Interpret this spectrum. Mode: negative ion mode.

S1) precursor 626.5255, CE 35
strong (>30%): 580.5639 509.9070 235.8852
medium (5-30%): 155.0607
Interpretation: Reads as inorganic or metal-containing ion. Estimated probability 0.65. Elutes at 9.1 min.

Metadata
Source: Homo sapiens
Instrument: Obitrap ID-X Tribrid
Sample: material: tibial bone; time: 219 days post-mortem; decomposition stage: Skeletonised; clinical group: deceased body donor; method: HILIC, negative ESI, metabolomics
Title: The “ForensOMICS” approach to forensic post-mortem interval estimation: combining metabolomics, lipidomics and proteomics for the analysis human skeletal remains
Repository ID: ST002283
